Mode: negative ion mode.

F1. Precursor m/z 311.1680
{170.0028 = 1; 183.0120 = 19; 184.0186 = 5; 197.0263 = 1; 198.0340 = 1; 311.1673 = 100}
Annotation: Likely formula C17H28O3S ([M-H]-, ion C17H27O3S-).

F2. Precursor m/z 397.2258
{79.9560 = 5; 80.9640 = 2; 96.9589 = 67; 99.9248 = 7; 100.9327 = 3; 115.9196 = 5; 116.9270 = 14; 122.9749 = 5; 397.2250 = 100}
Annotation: Tentatively 2-[2-(2-dodecoxyethoxy)ethoxy]ethyl hydrogen sulfate, CCCCCCCCCCCCOCCOCCOCCOS(=O)(=O)O or a related isomer (C18H38O7S, [M-H]-). Likely class: Organic sulfuric acids and derivatives.
Peaks:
397.2250 C18H37O7S- precursor
122.9749 C2H3O4S-
96.9589 HO4S-
Possible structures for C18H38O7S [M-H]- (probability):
2-[2-(2-dodecoxyethoxy)ethoxy]ethyl hydrogen sulfate, CCCCCCCCCCCCOCCOCCOCCOS(=O)(=O)O (40%)
other (60%)

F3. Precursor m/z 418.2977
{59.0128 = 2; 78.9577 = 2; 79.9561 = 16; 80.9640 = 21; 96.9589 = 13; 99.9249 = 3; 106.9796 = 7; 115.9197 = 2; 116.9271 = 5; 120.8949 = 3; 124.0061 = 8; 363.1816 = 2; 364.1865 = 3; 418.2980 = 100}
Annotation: Likely N-eicosanoyl-taurine, CCCCCCCCCCCCCCCCCCCC(=O)NCCS(=O)(=O)O or a close isomer (C22H45NO4S, [M-H]-). Likely class: Fatty Acyls.
Peaks:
418.2980 C22H44NO4S- precursor
124.0061 C2H6NO3S-
106.9796 C2H3O3S-
96.9589 HO4S-
80.9640 HO3S-
59.0128 C2H3O2-
Possible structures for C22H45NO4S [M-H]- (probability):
N-eicosanoyl-taurine, CCCCCCCCCCCCCCCCCCCC(=O)NCCS(=O)(=O)O (77%)
other (23%)

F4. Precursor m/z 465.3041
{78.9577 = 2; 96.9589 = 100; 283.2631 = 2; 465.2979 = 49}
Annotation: [M-H]- of C27H46O4S; best candidate, uncertain: cholesterol sulfate, CC(C)CCCC(C)C1CCC2C3CC=C4CC(OS(=O)(=O)O)CCC4(C)C3CCC12C. Likely class: Steroids and steroid derivatives.
Peaks:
465.2979 C27H45O4S- precursor
96.9589 HO4S-
Possible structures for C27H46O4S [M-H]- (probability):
cholesterol sulfate, CC(C)CCCC(C)C1CCC2C3CC=C4CC(OS(=O)(=O)O)CCC4(C)C3CCC12C (52%)
other (48%)

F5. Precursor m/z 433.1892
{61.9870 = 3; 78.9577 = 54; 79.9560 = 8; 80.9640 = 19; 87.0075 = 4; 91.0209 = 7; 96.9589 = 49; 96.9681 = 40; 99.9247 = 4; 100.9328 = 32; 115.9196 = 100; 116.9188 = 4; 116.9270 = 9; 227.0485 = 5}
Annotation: Best ion formula, uncertain: C18H32F3O6S-. This ion alone may not settle the call. Much of the strong signal is not assigned to this ion.

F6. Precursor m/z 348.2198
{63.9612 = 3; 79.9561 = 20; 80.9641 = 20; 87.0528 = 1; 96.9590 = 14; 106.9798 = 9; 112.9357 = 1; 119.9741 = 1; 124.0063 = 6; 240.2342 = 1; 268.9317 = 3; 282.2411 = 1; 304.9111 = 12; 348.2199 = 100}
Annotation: Tentatively the lipid FA 15:0 amide of taurine (C17H35NO4S, [M-H]-).
Peaks:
348.2199 C17H34NO4S- precursor
282.2411 C17H32NO2-
124.0063 C2H6NO3S-
106.9798 C2H3O3S-
96.9590 HO4S-
80.9641 HO3S-

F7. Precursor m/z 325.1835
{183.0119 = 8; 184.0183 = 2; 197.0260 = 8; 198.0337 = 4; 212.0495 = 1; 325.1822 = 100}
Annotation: Tentatively 4-dodecan-6-ylbenzenesulfonic acid, CCCCCCC(CCCCC)c1ccc(S(=O)(=O)O)cc1 or a related isomer (C18H30O3S, [M-H]-). Likely class: Benzene and substituted derivatives.
Peaks:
325.1822 C18H29O3S- precursor
198.0337 C9H10O3S-•
197.0260 C9H9O3S-
184.0183 C8H8O3S-•
Possible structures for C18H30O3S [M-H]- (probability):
4-dodecan-3-ylbenzenesulfonic acid, CCCCCCCCCC(CC)c1ccc(S(=O)(=O)O)cc1 (30%)
4-dodecan-2-ylbenzenesulfonic acid, CCCCCCCCCCC(C)c1ccc(S(=O)(=O)O)cc1 (9%)
4-dodecan-6-ylbenzenesulfonic acid, CCCCCCC(CCCCC)c1ccc(S(=O)(=O)O)cc1 (3%)
4-(4,6,8-trimethylnonan-3-yl)benzenesulfonic acid, CCC(c1ccc(S(=O)(=O)O)cc1)C(C)CC(C)CC(C)C (3%)
other (55%)

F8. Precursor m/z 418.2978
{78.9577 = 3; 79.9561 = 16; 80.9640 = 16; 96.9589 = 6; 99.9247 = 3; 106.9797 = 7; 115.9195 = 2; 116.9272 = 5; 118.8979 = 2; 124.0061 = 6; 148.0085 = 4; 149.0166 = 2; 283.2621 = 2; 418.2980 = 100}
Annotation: Likely N-eicosanoyl-taurine, CCCCCCCCCCCCCCCCCCCC(=O)NCCS(=O)(=O)O or a close isomer (C22H45NO4S, [M-H]-).
Peaks:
418.2980 C22H44NO4S- precursor
283.2621 C18H35O2-
124.0061 C2H6NO3S-
106.9797 C2H3O3S-
96.9589 HO4S-
80.9640 HO3S-
Possible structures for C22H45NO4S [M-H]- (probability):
N-eicosanoyl-taurine, CCCCCCCCCCCCCCCCCCCC(=O)NCCS(=O)(=O)O (77%)
other (23%)

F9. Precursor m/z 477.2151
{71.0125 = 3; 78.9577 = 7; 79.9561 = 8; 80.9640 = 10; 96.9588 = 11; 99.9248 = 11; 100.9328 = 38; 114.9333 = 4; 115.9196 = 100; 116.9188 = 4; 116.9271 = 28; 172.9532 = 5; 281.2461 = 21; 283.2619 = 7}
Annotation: Best ion formula, uncertain: C20H36F3O7S-. This ion alone may not settle the call. Much of the strong signal is not assigned to this ion.

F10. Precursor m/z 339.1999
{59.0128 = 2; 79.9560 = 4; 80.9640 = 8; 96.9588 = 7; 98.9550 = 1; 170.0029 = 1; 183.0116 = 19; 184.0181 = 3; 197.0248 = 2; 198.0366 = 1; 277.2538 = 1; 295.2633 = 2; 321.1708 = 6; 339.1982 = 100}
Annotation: Likely formula C19H32O3S ([M-H]-, ion C19H31O3S-). This scan alone may not settle the call.
Peaks:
339.1982 C19H31O3S- precursor
184.0181 C8H8O3S-•
183.0116 C8H7O3S-
80.9640 HO3S-
59.0128 C2H3O2-
Possible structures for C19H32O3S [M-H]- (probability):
4-tridecylbenzenesulfonic acid, CCCCCCCCCCCCCc1ccc(S(=O)(=O)O)cc1 (19%)
3-tridecylbenzenesulfonic acid, CCCCCCCCCCCCCc1cccc(S(=O)(=O)O)c1 (3%)
4-tridecan-3-ylbenzenesulfonic acid, CCCCCCCCCCC(CC)c1ccc(S(=O)(=O)O)cc1 (3%)
other (75%)

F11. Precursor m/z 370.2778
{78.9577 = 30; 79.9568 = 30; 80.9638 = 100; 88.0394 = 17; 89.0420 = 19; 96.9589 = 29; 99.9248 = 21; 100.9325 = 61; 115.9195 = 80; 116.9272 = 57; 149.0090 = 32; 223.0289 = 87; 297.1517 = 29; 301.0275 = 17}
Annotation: Low-mass fragments fit 88.0394 C3H6NO2-.

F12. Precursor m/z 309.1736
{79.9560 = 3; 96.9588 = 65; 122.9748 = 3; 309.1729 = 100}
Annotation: Likely C12-ae1s (tentative), CCCCCCCCCCCCOCCOS(=O)(=O)O or a close isomer (C14H30O5S, [M-H]-). Likely class: Organic sulfuric acids and derivatives.
Peaks:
309.1729 C14H29O5S- precursor
122.9748 C2H3O4S-
96.9588 HO4S-
Possible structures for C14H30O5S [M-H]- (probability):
C12-ae1s (tentative), CCCCCCCCCCCCOCCOS(=O)(=O)O (81%)
other (19%)

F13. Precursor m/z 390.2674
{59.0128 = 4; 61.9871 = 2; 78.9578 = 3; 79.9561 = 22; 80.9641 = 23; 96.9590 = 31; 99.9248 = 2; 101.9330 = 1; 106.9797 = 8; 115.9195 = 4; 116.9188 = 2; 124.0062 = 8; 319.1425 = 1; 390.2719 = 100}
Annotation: Formula candidates: C20H40NO4S- 0.86. If right, neutral C20H41NO4S, [M-H]-. If C20H40NO4S-: fragment formulas: 124.0062 C2H6NO3S-, 106.9797 C2H3O3S-, 96.9590 HO4S-, 80.9641 HO3S-, 59.0128 C2H3O2-.

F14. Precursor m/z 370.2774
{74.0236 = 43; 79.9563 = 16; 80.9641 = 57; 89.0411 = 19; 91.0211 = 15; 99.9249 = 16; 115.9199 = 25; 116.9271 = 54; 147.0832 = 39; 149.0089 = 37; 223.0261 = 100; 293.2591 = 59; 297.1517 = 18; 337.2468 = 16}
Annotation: Low-mass fragments fit 74.0236 C2H4NO2-. Often a marker: 74.0236 (glycinate); isomers are possible.

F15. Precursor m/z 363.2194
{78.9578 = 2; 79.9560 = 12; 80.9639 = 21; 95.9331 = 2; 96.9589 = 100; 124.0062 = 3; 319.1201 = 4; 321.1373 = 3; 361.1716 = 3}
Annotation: Likely formula C18H36O5S ([M-H]-, ion C18H35O5S-).
Peaks:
96.9589 HO4S-
80.9639 HO3S-
Possible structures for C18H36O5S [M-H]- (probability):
2-hydroxy-3-oxooctadecane-2-sulfonic acid, CCCCCCCCCCCCCCCC(=O)C(C)(O)S(=O)(=O)O (11%)
CCCCCCCCCCCCCCCC(=O)C(O)CS(=O)(=O)O (in silico) (5%)
2-sulfooctadecanoic acid, CCCCCCCCCCCCCCCCC(C(=O)O)S(=O)(=O)O (4%)
other (80%)

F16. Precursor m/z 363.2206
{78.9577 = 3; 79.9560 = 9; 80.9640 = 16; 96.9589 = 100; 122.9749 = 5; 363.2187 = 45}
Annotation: Likely formula C18H36O5S ([M-H]-, ion C18H35O5S-).
Peaks:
363.2187 C18H35O5S- precursor
122.9749 C2H3O4S-
96.9589 HO4S-
80.9640 HO3S-
Possible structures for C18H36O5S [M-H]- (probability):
2-hydroxy-3-oxooctadecane-2-sulfonic acid, CCCCCCCCCCCCCCCC(=O)C(C)(O)S(=O)(=O)O (11%)
CCCCCCCCCCCCCCCC(=O)C(O)CS(=O)(=O)O (in silico) (5%)
2-sulfooctadecanoic acid, CCCCCCCCCCCCCCCCC(C(=O)O)S(=O)(=O)O (4%)
other (80%)

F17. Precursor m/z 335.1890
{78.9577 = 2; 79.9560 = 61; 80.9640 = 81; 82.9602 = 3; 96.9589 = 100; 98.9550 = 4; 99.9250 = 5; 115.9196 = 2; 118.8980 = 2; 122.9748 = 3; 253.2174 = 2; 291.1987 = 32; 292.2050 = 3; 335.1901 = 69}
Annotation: Formula candidates: C16H31O5S- 0.26.

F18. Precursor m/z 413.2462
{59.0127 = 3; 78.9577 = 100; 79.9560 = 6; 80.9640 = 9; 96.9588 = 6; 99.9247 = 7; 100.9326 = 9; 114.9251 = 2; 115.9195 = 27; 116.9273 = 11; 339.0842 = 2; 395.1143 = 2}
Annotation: Formula candidates: C22H38O5P- 0.09.

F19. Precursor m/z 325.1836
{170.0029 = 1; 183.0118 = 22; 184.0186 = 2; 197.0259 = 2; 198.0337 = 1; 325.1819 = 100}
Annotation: The ion is C18H29O3S-.

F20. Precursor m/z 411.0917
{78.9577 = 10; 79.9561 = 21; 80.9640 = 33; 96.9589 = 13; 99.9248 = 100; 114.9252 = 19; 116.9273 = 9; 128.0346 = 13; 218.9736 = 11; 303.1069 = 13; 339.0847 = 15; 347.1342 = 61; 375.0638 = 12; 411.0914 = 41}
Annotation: Low-mass fragments fit 128.0346 C5H6NO3-.

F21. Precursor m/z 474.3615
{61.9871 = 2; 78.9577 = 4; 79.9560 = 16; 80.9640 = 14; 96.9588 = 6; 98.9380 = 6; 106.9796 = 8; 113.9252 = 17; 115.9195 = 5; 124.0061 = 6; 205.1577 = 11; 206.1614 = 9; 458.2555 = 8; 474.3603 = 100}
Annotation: The ion is C26H52NO4S-. Likely class: Fatty Acyls. This scan alone may not settle the call.
Peaks:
474.3603 C26H52NO4S- precursor
205.1577 C14H21O-
124.0061 C2H6NO3S-
106.9796 C2H3O3S-
96.9588 HO4S-
80.9640 HO3S-

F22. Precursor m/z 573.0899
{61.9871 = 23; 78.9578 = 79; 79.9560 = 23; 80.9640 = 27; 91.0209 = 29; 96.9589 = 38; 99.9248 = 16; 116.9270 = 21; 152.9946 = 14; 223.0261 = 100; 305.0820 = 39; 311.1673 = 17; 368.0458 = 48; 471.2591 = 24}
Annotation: Not annotated.

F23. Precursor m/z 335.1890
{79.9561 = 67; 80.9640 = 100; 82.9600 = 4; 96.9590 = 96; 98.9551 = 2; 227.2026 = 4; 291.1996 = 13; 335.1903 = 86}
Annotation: Formula candidates: C16H31O5S- 0.24.

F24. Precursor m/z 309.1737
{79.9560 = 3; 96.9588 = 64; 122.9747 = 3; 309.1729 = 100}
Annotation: Likely C12-ae1s (tentative), CCCCCCCCCCCCOCCOS(=O)(=O)O or a close isomer (C14H30O5S, [M-H]-). Likely class: Organic sulfuric acids and derivatives.
Peaks:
309.1729 C14H29O5S- precursor
122.9747 C2H3O4S-
96.9588 HO4S-
Possible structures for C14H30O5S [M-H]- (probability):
C12-ae1s (tentative), CCCCCCCCCCCCOCCOS(=O)(=O)O (81%)
other (19%)

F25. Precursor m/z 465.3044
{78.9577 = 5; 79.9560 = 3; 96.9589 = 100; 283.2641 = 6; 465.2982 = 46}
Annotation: [M-H]- of C27H46O4S; best candidate, uncertain: cholesterol sulfate, CC(C)CCCC(C)C1CCC2C3CC=C4CC(OS(=O)(=O)O)CCC4(C)C3CCC12C.
Peaks:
465.2982 C27H45O4S- precursor
96.9589 HO4S-
Possible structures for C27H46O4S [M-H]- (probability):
cholesterol sulfate, CC(C)CCCC(C)C1CCC2C3CC=C4CC(OS(=O)(=O)O)CCC4(C)C3CCC12C (52%)
other (48%)

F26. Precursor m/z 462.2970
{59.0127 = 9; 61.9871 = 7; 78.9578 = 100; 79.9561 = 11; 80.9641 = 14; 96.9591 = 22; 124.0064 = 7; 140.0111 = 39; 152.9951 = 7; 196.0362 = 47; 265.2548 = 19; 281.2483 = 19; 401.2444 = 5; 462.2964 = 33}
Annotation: Likely formula C23H46NO6P ([M-H]-, ion C23H45NO6P-). Likely class: Glycerophospholipids.
Peaks:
462.2964 C23H45NO6P- precursor
401.2444 C21H38O5P-
196.0362 C5H11NO5P-
152.9951 C3H6O5P-
140.0111 C2H7NO4P-
78.9578 O3P-
59.0127 C2H3O2-

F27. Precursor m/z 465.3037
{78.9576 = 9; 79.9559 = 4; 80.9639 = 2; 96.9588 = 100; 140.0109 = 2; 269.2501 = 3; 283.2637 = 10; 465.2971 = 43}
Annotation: [M-H]- of C27H46O4S; best candidate, uncertain: cholesterol sulfate, CC(C)CCCC(C)C1CCC2C3CC=C4CC(OS(=O)(=O)O)CCC4(C)C3CCC12C. Likely class: Steroids and steroid derivatives.
Peaks:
465.2971 C27H45O4S- precursor
96.9588 HO4S-
Possible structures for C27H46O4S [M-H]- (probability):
cholesterol sulfate, CC(C)CCCC(C)C1CCC2C3CC=C4CC(OS(=O)(=O)O)CCC4(C)C3CCC12C (50%)
CC(CCC(C)(C)C)C1CCC2C3CC=C4CC(OS(=O)(=O)O)CCC4(C)C3CCC12C (11%)
CC(C)CCCC(C)C1CC2C3CC=C4CC(OS(=O)(=O)O)CCC4(C)C3CCC2(C)C1 (4%)
other (35%)

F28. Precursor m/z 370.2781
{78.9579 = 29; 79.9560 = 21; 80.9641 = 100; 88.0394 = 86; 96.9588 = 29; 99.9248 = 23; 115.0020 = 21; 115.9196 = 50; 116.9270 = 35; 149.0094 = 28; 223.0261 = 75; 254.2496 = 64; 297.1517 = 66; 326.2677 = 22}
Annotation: Low-mass fragments fit 88.0394 C3H6NO2-.

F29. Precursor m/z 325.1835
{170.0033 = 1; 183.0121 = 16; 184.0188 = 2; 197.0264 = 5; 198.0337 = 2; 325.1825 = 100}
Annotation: The ion is C18H29O3S-.

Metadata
Species named by the depositors: Rattus norvegicus
MS platform: Thermo Q Exactive HF-X Orbitrap
Sample metadata: method: negative ion mode, reversed phase HSS T3; chromatography: Reversed phase; ACQUITY UPLC HSS T3 (100 x 2.1mm,1.8um); material: Rat H9C2 cell line
Dataset: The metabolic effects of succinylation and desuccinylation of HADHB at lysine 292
